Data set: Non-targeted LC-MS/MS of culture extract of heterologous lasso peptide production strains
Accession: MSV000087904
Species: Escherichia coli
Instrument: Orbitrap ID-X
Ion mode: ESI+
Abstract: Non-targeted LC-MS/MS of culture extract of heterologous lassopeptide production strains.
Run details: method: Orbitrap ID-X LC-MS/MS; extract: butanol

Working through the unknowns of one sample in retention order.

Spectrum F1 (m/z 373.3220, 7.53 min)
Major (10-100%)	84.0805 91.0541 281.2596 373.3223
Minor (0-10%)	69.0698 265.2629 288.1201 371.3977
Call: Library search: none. Tentative formulas, best first: C24H41N2O+ 0.80. The first would be C24H40N2O as [M+H]+. Under C24H41N2O+: fragments: 265.2629 C17H33N2+, 91.0541 C7H7+, 84.0805 C5H10N+, 69.0698 C5H9+.

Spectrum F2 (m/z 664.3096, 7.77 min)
Major (10-100%)	93.0699 [C7H9+] 121.0647 [C8H9O+] 165.0912 [C10H13O2+] 647.2884
Minor (0-10%)	89.0592 [C4H9O2+] 125.0000 [C2H6O4P+] 147.0800 [C10H11O+] 169.0257 [C4H10O5P+] 209.1176 [C12H17O3+] 521.3514
Call: C30H51NO13P+; most likely C30H47O13P as [M+NH4]+. No structure assigned. Estimated probability 0.87.
Chance of each structure for C30H47O13P [M+NH4]+: 0.16 O=P(O)(OCCOCCOCCOCCOCCOc1ccccc1)OCCOCCOCCOCCOc1ccccc1 (in silico) | 0.84 not listed

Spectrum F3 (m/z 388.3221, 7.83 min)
Major (10-100%)	91.0540 [C7H7+] 296.2589 [C18H34NO2+ (C7H8 lost)] 388.3224 [precursor]
Minor (0-10%)	138.0911 [C8H12NO+]
Call: Composition C25H42NO2+; not identified further. Estimated probability 1.00.
Chance of each structure for C25H42NO2 [M]+: 0.28 C=C(C)C(=O)OCCCCCCCCCCCC[N+](C)(C)Cc1ccccc1 | 0.72 not listed

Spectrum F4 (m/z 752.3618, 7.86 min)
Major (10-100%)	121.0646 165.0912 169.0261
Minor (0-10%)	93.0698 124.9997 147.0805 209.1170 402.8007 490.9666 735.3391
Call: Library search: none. Tentative formulas, best first: C39H55NNaO12+ 0.26; C34H59NO15P+ 0.15. Small ions: 165.0912 C10H13O2+, 121.0646 C8H9O+, 93.0698 C7H9+.

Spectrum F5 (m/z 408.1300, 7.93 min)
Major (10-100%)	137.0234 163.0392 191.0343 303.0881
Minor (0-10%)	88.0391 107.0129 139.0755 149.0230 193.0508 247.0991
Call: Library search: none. No confident formula. Small ions: 139.0755 C8H11O2+, 88.0391 C3H6NO2+.

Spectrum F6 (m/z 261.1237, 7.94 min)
Major (10-100%)	68.0498 [C4H6N+ (C10H11NO3 lost)] 70.0654 [C4H8N+ (C10H9NO3 lost)] 86.0605 [C4H8NO+ (C10H9NO2 lost)] 114.0556 [C5H8NO2+ (C9H9NO lost)] 120.0815 [C8H10N+ (C6H7NO3 lost)] 136.0766
Minor (0-10%)	98.0605 [C5H8NO+ (C9H9NO2 lost)] 107.0497 [C7H7O+ (C7H10N2O2 lost)] 170.0701 261.1267
Call: [M+H]+ of C14H16N2O3: cyclo(tyrosyl-prolyl), O=C1NC(Cc2ccc(O)cc2)C(=O)N2CCCC12, or an isomer much like it. Likely class: Carboxylic acids and derivatives. This scan alone may not settle the call. Estimated probability 0.93.
Chance of each structure for C14H16N2O3 [M+H]+: 0.93 cyclo(tyrosyl-prolyl), O=C1NC(Cc2ccc(O)cc2)C(=O)N2CCCC12 | 0.07 not listed

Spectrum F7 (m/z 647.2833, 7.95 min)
Major (10-100%)	93.0697 [C7H9+] 121.0646 [C8H9O+] 165.0913 [C10H13O2+]
Minor (0-10%)	91.0541 95.9103 124.9996 [C2H6O4P+] 156.9936 209.1168 [C12H17O3+] 601.0996
Call: Ion formula probably C30H48O13P+. Estimated probability 0.50.
Chance of each structure for C30H47O13P [M+H]+: 0.14 O=P(O)(OCCOCCOCCOCCOCCOc1ccccc1)OCCOCCOCCOCCOc1ccccc1 (in silico) | 0.86 not listed

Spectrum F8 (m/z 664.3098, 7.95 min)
Major (10-100%)	93.0695 [C7H9+] 121.0648 [C8H9O+] 165.0913 [C10H13O2+] 209.1170 [C12H17O3+]
Minor (0-10%)	89.0595 [C4H9O2+] 91.0542 [C7H7+] 124.9993 [C2H6O4P+] 278.1943 490.0684 647.2772
Call: C30H51NO13P+; most likely C30H47O13P as [M+NH4]+. No structure assigned. Estimated probability 0.86.
Chance of each structure for C30H47O13P [M+NH4]+: 0.16 O=P(O)(OCCOCCOCCOCCOCCOc1ccccc1)OCCOCCOCCOCCOc1ccccc1 (in silico) | 0.84 not listed

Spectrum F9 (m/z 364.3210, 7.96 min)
Major (10-100%)	72.0804 [C4H10N+] 91.0538 [C7H7+] 256.2631 [C16H34NO+ (C7H8O lost)] 364.3205 [precursor]
Minor (0-10%)	67.0538 [C5H7+] 71.0489 [C4H7O+] 81.0697 [C6H9+] 95.0850 [C7H11+] 109.1008 [C8H13+] 136.1118 [C9H14N+]
Call: C23H42NO2+; most likely C23H42NO2 as [M]+. No structure assigned. Likely class: Benzene and substituted derivatives. Estimated probability 0.80.

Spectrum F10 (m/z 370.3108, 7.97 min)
Major (10-100%)	91.0547 [C7H7+] 278.2510 370.3152
Minor (0-10%)	89.0604 121.0654 [C8H9O+] 177.0372
Call: Ion formula probably C25H40NO+. Estimated probability 0.69.
Chance of each structure for C25H40NO [M]+: 0.10 C[N+](C)(CCCCCCCCCCCCc1ccco1)Cc1ccccc1 (in silico) | 0.90 not listed

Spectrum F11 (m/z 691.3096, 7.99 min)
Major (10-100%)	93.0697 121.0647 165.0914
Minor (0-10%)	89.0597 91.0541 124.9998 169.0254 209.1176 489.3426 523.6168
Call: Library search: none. Tentative formulas, best first: C32H52O14P+ 0.30. Small ions: 165.0914 C10H13O2+, 121.0647 C8H9O+, 93.0697 C7H9+, 91.0541 C7H7+, 89.0597 C4H9O2+.

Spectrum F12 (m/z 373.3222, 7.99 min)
Major (10-100%)	91.0542 [C7H7+] 281.2599 373.3182 [precursor]
Minor (0-10%)	84.0806 [C5H10N+] 92.0574 136.1125 [C9H14N+] 266.2487 331.9966
Call: Ion formula probably C24H41N2O+. This ion alone may not settle the call. Estimated probability 0.89.

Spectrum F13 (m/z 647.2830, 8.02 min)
Major (10-100%)	93.0697 [C7H9+] 121.0647 [C8H9O+] 165.0912 [C10H13O2+]
Minor (0-10%)	91.0540 [C7H7+] 95.0490 [C6H7O+] 124.9996 [C2H6O4P+] 147.0804 [C10H11O+] 169.0260 209.1177 [C12H17O3+] 351.1214 [C21H19O5+]
Call: Ion formula probably C30H48O13P+. Estimated probability 0.50.
Chance of each structure for C30H47O13P [M+H]+: 0.14 O=P(O)(OCCOCCOCCOCCOCCOc1ccccc1)OCCOCCOCCOCCOc1ccccc1 (in silico) | 0.86 not listed

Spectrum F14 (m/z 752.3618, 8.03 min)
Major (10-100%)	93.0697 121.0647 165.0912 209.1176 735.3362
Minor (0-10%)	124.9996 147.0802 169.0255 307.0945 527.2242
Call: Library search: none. No confident formula. Small ions: 165.0912 C10H13O2+, 121.0647 C8H9O+, 93.0697 C7H9+.

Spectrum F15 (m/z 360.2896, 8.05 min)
Major (10-100%)	67.0540 [C5H7+] 81.0697 [C6H9+] 85.0647 [C5H9O+] 91.0541 [C7H7+] 123.1169 [C9H15+] 268.2280 360.2908 [precursor]
Minor (0-10%)	84.0806 [C5H10N+] 109.1013 [C8H13+] 207.1752
Call: Ion formula probably C23H38NO2+. Estimated probability 0.64.

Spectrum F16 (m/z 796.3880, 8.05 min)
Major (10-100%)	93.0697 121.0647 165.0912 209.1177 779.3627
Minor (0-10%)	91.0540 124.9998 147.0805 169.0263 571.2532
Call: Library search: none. No confident formula. Small ions: 165.0912 C10H13O2+, 121.0647 C8H9O+, 93.0697 C7H9+.

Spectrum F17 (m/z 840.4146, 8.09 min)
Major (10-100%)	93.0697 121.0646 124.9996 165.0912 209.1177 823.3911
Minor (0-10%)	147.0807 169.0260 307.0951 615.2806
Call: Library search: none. No confident formula. Small ions: 165.0912 C10H13O2+, 121.0646 C8H9O+, 93.0697 C7H9+.

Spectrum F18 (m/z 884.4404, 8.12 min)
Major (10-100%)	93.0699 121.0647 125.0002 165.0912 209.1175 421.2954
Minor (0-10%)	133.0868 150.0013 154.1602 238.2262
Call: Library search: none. No confident formula. Small ions: 165.0912 C10H13O2+, 121.0647 C8H9O+, 93.0699 C7H9+.

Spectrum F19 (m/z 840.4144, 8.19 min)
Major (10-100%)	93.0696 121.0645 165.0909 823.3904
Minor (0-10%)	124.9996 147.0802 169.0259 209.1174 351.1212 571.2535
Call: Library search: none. No confident formula. Small ions: 165.0909 C10H13O2+, 121.0645 C8H9O+, 93.0696 C7H9+.

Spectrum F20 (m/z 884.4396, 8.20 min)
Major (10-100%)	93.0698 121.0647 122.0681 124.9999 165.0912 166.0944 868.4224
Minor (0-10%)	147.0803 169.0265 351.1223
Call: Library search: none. No confident formula. Small ions: 165.0912 C10H13O2+, 121.0647 C8H9O+, 93.0698 C7H9+.

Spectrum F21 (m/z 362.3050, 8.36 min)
Major (10-100%)	91.0538 [C7H7+] 107.0487 [C7H7O+] 254.2474 [C16H32NO+ (C7H8O lost)] 362.3049 [precursor]
Minor (0-10%)	72.0804 [C4H10N+] 199.1687 [C12H23O2+ (C11H17N lost)]
Call: C23H40NO2+; most likely C23H40NO2 as [M]+. No structure assigned. Estimated probability 0.75.

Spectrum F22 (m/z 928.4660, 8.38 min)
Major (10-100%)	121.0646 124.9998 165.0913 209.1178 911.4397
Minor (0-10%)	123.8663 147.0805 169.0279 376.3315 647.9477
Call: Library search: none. No confident formula. Small ions: 165.0913 C10H13O2+, 121.0646 C8H9O+.

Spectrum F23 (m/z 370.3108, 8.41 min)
Major (10-100%)	91.0540 [C7H7+] 144.0653 278.2487 370.3120 [precursor]
Minor (0-10%)	96.0442 [C5H6NO+] 121.0645 [C8H9O+]
Call: Ion formula probably C25H40NO+. Estimated probability 0.69.
Chance of each structure for C25H40NO [M]+: 0.10 C[N+](C)(CCCCCCCCCCCCc1ccco1)Cc1ccccc1 (in silico) | 0.90 not listed

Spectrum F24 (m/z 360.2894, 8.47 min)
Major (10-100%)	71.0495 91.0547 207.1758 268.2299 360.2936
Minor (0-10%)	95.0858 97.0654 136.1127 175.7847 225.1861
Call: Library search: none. Tentative formulas, best first: C23H38NO2+ 0.49. Small ions: 95.0858 C7H11+, 91.0547 C7H7+, 71.0495 C4H7O+.

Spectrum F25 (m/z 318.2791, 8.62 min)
Major (10-100%)	72.0806 [C4H10N+] 91.0540 [C7H7+] 184.1776 185.1811
Minor (0-10%)	71.0489 [C4H7O+] 81.0696 92.0575 137.1157 183.1748 [C12H23O+ (C9H13N lost)] 212.2379 [C14H30N+ (C7H6O lost)]
Call: Ion formula probably C21H36NO+. Estimated probability 0.51.

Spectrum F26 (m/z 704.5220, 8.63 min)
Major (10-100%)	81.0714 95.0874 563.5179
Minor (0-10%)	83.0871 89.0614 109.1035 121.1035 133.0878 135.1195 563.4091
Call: C38H75NO8P+; most likely C38H74NO8P as [M+H]+. No structure assigned. Likely class: Glycerophospholipids. Estimated probability 0.85.
Chance of each structure for C38H74NO8P [M+H]+: 0.11 CCCCCCCCCCCCCCCC(=O)OCC(COP(=O)(O)OCCN)OC(=O)CCCCCCCC1CC1CCCCCC | 0.05 CCCCCCCCCCCCCCCC(=O)OC(COC(=O)CCCCCCCC1CC1CCCCCC)COP(=O)(O)OCCN | 0.84 not listed

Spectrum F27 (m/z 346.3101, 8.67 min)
Major (10-100%)	91.0541 [C7H7+] 254.2476 [C16H32NO+ (C7H8 lost)] 346.3098 [precursor]
Call: C23H40NO+; most likely C23H40NO as [M]+. No structure assigned. Likely class: Benzene and substituted derivatives. Estimated probability 0.89.
Chance of each structure for C23H40NO [M]+: 0.06 CC(=O)CCCCCCCCCCCC[N+](C)(C)Cc1ccccc1 | 0.04 CCCCCCCCCCCC(=O)CC[N+](C)(C)Cc1ccccc1 (in silico) | 0.03 CCCCCCCCC(=O)CCCCC[N+](C)(C)Cc1ccccc1 (in silico) | 0.87 not listed

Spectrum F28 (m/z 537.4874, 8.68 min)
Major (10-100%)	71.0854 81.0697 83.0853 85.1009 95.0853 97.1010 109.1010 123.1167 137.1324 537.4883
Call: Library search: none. Tentative formulas, best first: C34H65O4+ 0.79. Under C34H65O4+: peaks explained: 137.1324 C10H17+, 123.1167 C9H15+, 109.1010 C8H13+, 97.1010 C7H13+, 95.0853 C7H11+, 85.1009 C6H13+, 83.0853 C6H11+, 81.0697 C6H9+, 71.0854 C5H11+.

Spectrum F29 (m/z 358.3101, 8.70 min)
Major (10-100%)	91.0541 [C7H7+] 266.2487 358.3115 [precursor]
Minor (0-10%)	84.0805 88.0214 201.1233
Call: Ion formula probably C24H40NO+. Estimated probability 0.68.

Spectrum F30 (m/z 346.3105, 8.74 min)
Major (10-100%)	91.0541 [C7H7+] 254.2477 [C16H32NO+ (C7H8 lost)] 346.3099 [precursor]
Call: C23H40NO+; most likely C23H40NO as [M]+. No structure assigned. Likely class: Benzene and substituted derivatives. Estimated probability 0.89.
Chance of each structure for C23H40NO [M]+: 0.06 CC(=O)CCCCCCCCCCCC[N+](C)(C)Cc1ccccc1 | 0.04 CCCCCCCCCCCC(=O)CC[N+](C)(C)Cc1ccccc1 (in silico) | 0.03 CCCCCCCCC(=O)CCCCC[N+](C)(C)Cc1ccccc1 (in silico) | 0.87 not listed

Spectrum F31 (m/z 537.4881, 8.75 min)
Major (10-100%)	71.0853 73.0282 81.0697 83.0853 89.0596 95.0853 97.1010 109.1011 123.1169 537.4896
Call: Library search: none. No confident formula. Small ions: 123.1169 C9H15+, 109.1011 C8H13+, 97.1010 C7H13+, 95.0853 C7H11+, 89.0596 C4H9O2+, 83.0853 C6H11+, 81.0697 C6H9+, 73.0282 C3H5O2+, 71.0853 C5H11+.

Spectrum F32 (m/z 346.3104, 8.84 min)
Major (10-100%)	91.0542 [C7H7+] 254.2478 [C16H32NO+ (C7H8 lost)] 346.3100 [precursor]
Call: C23H40NO+; most likely C23H40NO as [M]+. No structure assigned. Likely class: Benzene and substituted derivatives. Estimated probability 0.89.
Chance of each structure for C23H40NO [M]+: 0.06 CC(=O)CCCCCCCCCCCC[N+](C)(C)Cc1ccccc1 | 0.04 CCCCCCCCCCCC(=O)CC[N+](C)(C)Cc1ccccc1 (in silico) | 0.03 CCCCCCCCC(=O)CCCCC[N+](C)(C)Cc1ccccc1 (in silico) | 0.87 not listed

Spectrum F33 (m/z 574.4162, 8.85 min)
Major (10-100%)	73.0281 [C3H5O2+] 87.0438 [C4H7O2+] 89.0594 [C4H9O2+] 101.0593 [C5H9O2+] 133.0858 [C6H13O3+] 177.1122 [C8H17O4+]
Minor (0-10%)	85.0646 [C5H9O+] 87.0620 117.0911 [C6H13O2+] 129.0905 [C7H13O2+]
Call: C27H60NO11+; most likely C27H56O11 as [M+NH4]+. No structure assigned. Likely class: Organooxygen compounds. Estimated probability 0.82.

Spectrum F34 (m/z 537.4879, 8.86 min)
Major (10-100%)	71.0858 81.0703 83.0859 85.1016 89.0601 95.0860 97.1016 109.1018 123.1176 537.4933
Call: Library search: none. No confident formula. Small ions: 97.1016 C7H13+, 95.0860 C7H11+, 89.0601 C4H9O2+, 85.1016 C6H13+, 83.0859 C6H11+, 81.0703 C6H9+, 71.0858 C5H11+.
